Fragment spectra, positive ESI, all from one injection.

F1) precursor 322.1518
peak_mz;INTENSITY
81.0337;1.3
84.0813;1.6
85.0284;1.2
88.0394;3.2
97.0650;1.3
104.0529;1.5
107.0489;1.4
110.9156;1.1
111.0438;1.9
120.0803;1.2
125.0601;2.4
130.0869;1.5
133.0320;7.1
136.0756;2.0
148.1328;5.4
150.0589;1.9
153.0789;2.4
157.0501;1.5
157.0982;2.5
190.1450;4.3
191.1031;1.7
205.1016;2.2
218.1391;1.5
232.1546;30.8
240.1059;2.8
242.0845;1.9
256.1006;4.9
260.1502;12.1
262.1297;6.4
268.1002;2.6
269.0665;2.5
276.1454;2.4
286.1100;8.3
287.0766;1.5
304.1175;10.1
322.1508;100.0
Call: Losses from the precursor: C2H4O2 to 262.1297. Low-mass fragments fit 157.0501 C7H9O4+, 136.0756 C8H10NO+, 125.0601 C7H9O2+, 111.0438 C6H7O2+, 88.0394 C3H6NO2+, 84.0813 C5H10N+. Observed at 0.7 min.

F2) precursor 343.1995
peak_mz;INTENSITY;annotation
84.0445;3.7;
84.0810;4.4;C5H10N+
98.0601;2.7;
101.0710;4.2;C4H9N2O+
114.0546;2.1;
115.0868;2.5;
116.0708;4.4;C5H10NO2+
126.0549;2.1;
129.1025;22.6;C6H13N2O+
130.0500;12.2;C5H8NO3+
147.0766;44.4;C5H11N2O3+
169.1340;18.7;C9H17N2O+
183.0748;2.1;
197.1287;19.9;C10H17N2O2+
227.1030;7.9;C10H15N2O4+
228.1714;5.4;C11H22N3O2+
244.1296;100.0;C10H18N3O4+ loss of C5H9NO
254.1590;3.1;
255.1650;3.0;
Call: [M+H]+ of C15H26N4O5; a weak lead is Val-Pro-Gln, CC(C)C(N)C(=O)N1CCCC1C(=O)NC(CCC(N)=O)C(=O)O or something close to it. (p = 0.54). Observed at 0.8 min.
Chance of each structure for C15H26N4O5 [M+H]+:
Val-Pro-Gln, CC(C)C(N)C(=O)N1CCCC1C(=O)NC(CCC(N)=O)C(=O)O, p=0.54
none of these, p=0.46

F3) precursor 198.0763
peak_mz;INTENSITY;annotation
100.0505;1.9;
112.0398;1.2;C5H6NO2+ loss of C4H6O2
113.0568;0.9;
114.0549;5.6;C5H8NO2+ loss of C4H4O2
116.0705;3.8;C5H10NO2+ loss of C4H2O2
124.0760;13.4;C7H10NO+ loss of C2H2O3
126.9559;1.3;
144.9886;1.0;
152.0526;1.2;
152.0704;6.6;C8H10NO2+ loss of CH2O2
170.0679;1.9;
170.0813;15.1;C8H12NO3+ loss of CO
173.1051;1.0;
174.9856;2.0;
179.9926;0.9;
180.0656;4.3;C9H10NO3+ loss of H2O
198.0763;100.0;precursor
Call: Likely Succinyl-L-proline, O=C(O)CCC(=O)N1CCCC1C(=O)O (C9H13NO5, [M+H-H2O]+). (p = 0.80). Observed at 0.8 min.
Chance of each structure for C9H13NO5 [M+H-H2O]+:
Succinyl-L-proline, O=C(O)CCC(=O)N1CCCC1C(=O)O, p=0.80
none of these, p=0.20

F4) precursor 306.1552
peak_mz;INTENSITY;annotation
86.0967;2.5;
87.0442;2.4;
111.0439;3.2;
113.0233;3.3;C5H5O3+
139.0028;10.4;
155.0341;10.6;C7H7O4+
157.0135;8.4;C6H5O5+
157.0499;7.1;C7H9O4+
183.0291;31.2;
185.0447;11.4;
198.0589;5.0;
201.0757;6.2;C9H13O5+
229.0711;81.1;C10H13O6+ loss of C3H11NO
247.0820;1.8;
260.1501;4.7;C12H22NO5+ loss of CH2O2
306.1552;100.0;precursor
Call: Best ion formula, uncertain: C13H24NO7+. (p = 0.71). Observed at 0.9 min.

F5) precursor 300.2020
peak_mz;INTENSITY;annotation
84.0445;3.9;
84.0810;7.9;C5H10N+
85.0285;3.0;
86.0966;50.0;C5H12N+
87.0264;14.4;
87.0443;3.8;
89.0599;100.0;C4H9O2+
110.0717;4.7;
112.1127;3.0;
116.0708;33.5;C5H10NO2+
120.0808;3.4;
130.0869;3.3;
133.0320;88.9;
133.0861;61.0;C6H13O3+
138.0551;4.2;C7H8NO2+
140.1070;3.2;
141.1025;3.7;
155.1179;5.6;
157.1335;9.8;
166.0502;11.9;
168.0650;4.7;
169.0978;3.1;
173.0929;6.9;
175.1186;4.5;
177.1124;18.6;
183.0766;27.5;
185.1290;3.6;
187.1080;6.2;
187.1441;4.9;
195.1237;3.8;
197.1296;6.7;
215.1394;11.1;
239.1493;3.7;
265.0743;7.2;
282.1479;4.4;
283.1752;64.5;C12H27O7+ loss of NH3
Call: Best ion formula, uncertain: C12H30NO7+. (p = 0.66). Observed at 2.1 min.
Chance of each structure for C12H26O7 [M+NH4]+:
Hexaethylene glycol, OCCOCCOCCOCCOCCOCCO, p=0.30
none of these, p=0.70

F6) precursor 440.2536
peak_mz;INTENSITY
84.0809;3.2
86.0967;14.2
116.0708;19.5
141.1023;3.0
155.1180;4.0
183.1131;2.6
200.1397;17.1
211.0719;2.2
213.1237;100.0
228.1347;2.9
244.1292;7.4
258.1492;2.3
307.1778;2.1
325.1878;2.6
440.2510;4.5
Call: Low-mass fragments fit 116.0708 C5H10NO2+, 86.0967 C5H12N+. Observed at 2.1 min.

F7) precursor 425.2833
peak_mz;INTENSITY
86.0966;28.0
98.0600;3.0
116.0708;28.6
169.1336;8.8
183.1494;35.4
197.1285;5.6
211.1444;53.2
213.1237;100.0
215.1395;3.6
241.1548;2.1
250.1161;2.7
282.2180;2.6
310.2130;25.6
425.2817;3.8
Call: Formula candidates: C23H41N2O3S+, score 0.42. Low-mass fragments fit 169.1336 C9H17N2O+, 116.0708 C5H10NO2+, 86.0966 C5H12N+. Observed at 2.2 min.

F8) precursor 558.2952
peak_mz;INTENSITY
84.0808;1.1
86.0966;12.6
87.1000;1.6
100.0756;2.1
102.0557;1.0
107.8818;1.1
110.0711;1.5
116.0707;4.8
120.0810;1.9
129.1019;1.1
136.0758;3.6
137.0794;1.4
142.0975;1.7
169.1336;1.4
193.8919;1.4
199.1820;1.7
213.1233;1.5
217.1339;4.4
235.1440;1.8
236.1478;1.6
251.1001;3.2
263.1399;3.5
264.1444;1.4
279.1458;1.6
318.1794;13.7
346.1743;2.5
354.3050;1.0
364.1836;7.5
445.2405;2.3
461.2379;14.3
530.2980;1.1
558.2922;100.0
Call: Low-mass fragments fit 169.1336 C9H17N2O+, 142.0975 C6H12N3O+, 136.0758 C8H10NO+, 120.0810 C8H10N+, 116.0707 C5H10NO2+, 110.0711 C5H8N3+, 102.0557 C4H8NO2+, 100.0756 C5H10NO+, 86.0966 C5H12N+, 84.0808 C5H10N+. Observed at 2.2 min.

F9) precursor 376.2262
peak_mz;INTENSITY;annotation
84.0809;6.5;C5H10N+
86.0966;100.0;C5H12N+
104.0530;2.6;
114.0914;2.4;
116.0707;9.5;C5H10NO2+
120.0810;12.2;C8H10N+
131.0497;2.2;
133.0319;3.6;
150.0586;11.5;C5H12NO2S+
199.1807;63.1;C11H23N2O+
202.1228;21.0;C13H16NO+
225.1237;2.3;
227.1757;23.9;C12H23N2O2+
230.1180;10.9;
233.1658;4.4;C14H21N2O+
244.1335;20.6;
261.1601;13.5;C15H21N2O2+
263.1417;11.2;C11H23N2O3S+
279.1323;5.5;
294.1811;2.0;
376.2236;33.2;precursor
Call: [M+H]+ of C17H33N3O4S; a weak lead is Leu-Ile-Met, CCC(C)C(NC(=O)C(N)CC(C)C)C(=O)NC(CCSC)C(=O)O or something close to it. (p = 0.51). Observed at 2.3 min.

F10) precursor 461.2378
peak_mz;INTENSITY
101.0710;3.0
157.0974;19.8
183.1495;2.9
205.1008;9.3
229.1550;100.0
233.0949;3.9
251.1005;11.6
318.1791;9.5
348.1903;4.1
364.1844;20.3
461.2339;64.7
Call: Formula candidates: C21H34N4NaO6+, score 0.14. Low-mass fragments fit 157.0974 C7H13N2O2+. Observed at 2.3 min.

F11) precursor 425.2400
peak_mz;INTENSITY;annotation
86.0967;19.8;C5H12N+
116.0708;14.6;C5H10NO2+
213.1237;100.0;C10H17N2O3+
259.1084;2.5;
Call: Best ion formula, uncertain: C20H33N4O6+. Class: Polypeptides. (p = 0.80). Observed at 2.3 min.

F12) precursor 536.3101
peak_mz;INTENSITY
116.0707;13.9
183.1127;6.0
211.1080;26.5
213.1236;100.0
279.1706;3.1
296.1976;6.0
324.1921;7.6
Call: Formula candidates: C29H43N3NaO5+, score 0.15. Low-mass fragments fit 116.0707 C5H10NO2+. Observed at 2.4 min.

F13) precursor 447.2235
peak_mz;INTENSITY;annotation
81.0704;1.0;
86.0967;1.1;
109.1014;1.2;
116.0707;0.9;
120.0813;0.9;
138.0173;1.1;
155.0429;1.6;C4H8N2NaO3+
159.1183;0.7;
171.1172;0.8;
190.1216;0.7;
210.0881;0.8;
218.1159;7.1;C11H17NNaO2+
235.0699;2.4;C9H12N2NaO4+
235.1438;1.4;C13H19N2O2+
236.1272;1.9;
245.1633;2.3;C13H22N2NaO+
252.0959;1.1;
261.1577;9.3;C13H22N2NaO2+
263.1387;1.1;
287.1364;2.4;
288.1696;3.4;
304.1637;10.3;C14H23N3NaO3+
328.7587;0.8;
332.1589;5.7;C15H23N3NaO4+
333.1424;18.5;C15H22N2NaO5+
350.1258;1.3;
350.1694;33.7;C15H25N3NaO5+ loss of C5H7NO
447.2223;100.0;precursor
Call: Best ion formula, uncertain: C20H32N4NaO6+. This scan alone may not settle the call. (p = 0.52). Observed at 2.5 min.

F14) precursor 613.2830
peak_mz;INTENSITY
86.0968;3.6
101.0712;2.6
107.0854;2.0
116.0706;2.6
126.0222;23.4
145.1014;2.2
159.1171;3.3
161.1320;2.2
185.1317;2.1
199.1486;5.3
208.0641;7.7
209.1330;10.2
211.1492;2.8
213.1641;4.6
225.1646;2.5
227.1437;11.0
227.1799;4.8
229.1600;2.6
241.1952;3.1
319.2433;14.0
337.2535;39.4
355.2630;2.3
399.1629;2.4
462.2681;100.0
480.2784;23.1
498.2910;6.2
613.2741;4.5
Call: The ion is C26H49N2O10S2+. Observed at 2.5 min.

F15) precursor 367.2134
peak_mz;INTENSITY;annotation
95.0856;8.3;C7H11+
107.0856;6.0;C8H11+
109.0649;4.9;C7H9O+
109.1014;6.1;C8H13+
123.1164;7.2;C9H15+
126.0224;7.1;
131.0859;7.7;C10H11+
135.0802;8.3;C9H11O+
139.0751;6.3;C8H11O2+
147.1167;6.1;C11H15+
149.0961;8.2;C10H13O+
159.0808;6.1;C11H11O+
159.1167;5.7;C12H15+
169.1016;5.8;C13H13+
171.1167;5.9;C13H15+
173.0966;6.2;C12H13O+
175.1117;5.2;C12H15O+
180.0665;7.5;
183.1166;7.0;C14H15+
185.1342;5.3;
197.1325;6.2;C15H17+
215.1432;5.4;C15H19O+
215.1801;9.6;C16H23+
225.1647;25.6;C17H21+
241.1598;6.9;C17H21O+
243.1747;53.8;C17H23O+
267.1741;22.0;C19H23O+
271.1698;8.7;C18H23O2+ loss of C2H8O4
285.1857;33.0;C19H25O2+ loss of CH6O4
289.1800;100.0;C18H25O3+ loss of C2H6O3
303.1959;85.9;C19H27O3+ loss of CH2O2 + H2O
313.1799;8.2;C20H25O3+ loss of 3 H2O
331.1909;48.8;C20H27O4+ loss of 2 H2O
349.1617;5.1;
349.2013;65.6;C20H29O5+ loss of H2O
367.2104;66.6;precursor
Call: Best ion formula, uncertain: C20H31O6+. This scan alone may not settle the call. (p = 0.69). Observed at 2.5 min.

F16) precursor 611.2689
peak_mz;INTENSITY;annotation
126.0223;2.8;C2H8NO3S+
145.1019;0.7;C11H13+
199.1480;0.6;
208.0644;1.4;C7H14NO4S+
209.1330;1.9;
218.1180;0.8;C13H16NO2+
227.1437;1.4;C16H19O+
235.1483;1.1;
243.1391;2.0;C16H19O2+
253.1587;1.5;
268.0955;0.8;
271.1697;1.0;C18H23O2+
286.1054;4.8;
307.2423;2.8;
317.2271;2.7;
335.2372;8.3;
339.1310;0.9;C14H27O5S2+
339.1687;13.5;
344.1712;0.7;
345.1805;1.0;
353.2484;5.2;
366.1753;1.4;C15H28NO9+
367.1641;1.8;C19H29NO2S2+•
371.2595;1.3;C24H35O3+
384.1897;0.9;
385.1738;7.9;
460.2515;4.4;
468.2112;15.7;C23H36N2O4S2+•
476.2483;0.7;C22H38NO10+
478.2625;11.9;
496.2047;4.2;C21H38NO8S2+
496.2729;13.2;
514.2154;15.7;C21H40NO9S2+ loss of C5H7NO
514.2844;12.2;C26H44NO7S+ loss of H3NO3S
593.2612;0.7;
611.2688;100.0;precursor
Call: C26H47N2O10S2+; most likely C26H43NO10S2 as [M+NH4]+. No structure assigned. Class: Steroids and steroid derivatives. This scan alone may not settle the call. (p = 0.85). Observed at 2.5 min.
Chance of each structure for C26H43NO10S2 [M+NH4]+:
Taurocholenate sulfate, CC(C=CC(=O)NCCS(=O)(=O)O)C1CCC2C3C(O)CC4CC(OS(=O)(=O)O)CCC4(C)C3CC(O)C12C, p=0.08
CC(CCC(=O)NCCS(=O)(=O)O)C1CCC2C3C(OS(=O)(=O)O)CC4CC(=O)CCC4(C)C3CC(O)C12C (in silico), p=0.06
CC(CCC(=O)NCCS(=O)(=O)O)C1CCC2C3C(O)CC4CC(=O)CCC4(C)C3CC(OS(=O)(=O)O)C12C (in silico), p=0.04
none of these, p=0.82

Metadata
Source: Mus musculus
Instrument: Q Exactive
This injection: material: feces
Study: IHCair BSH mouse fecal QE
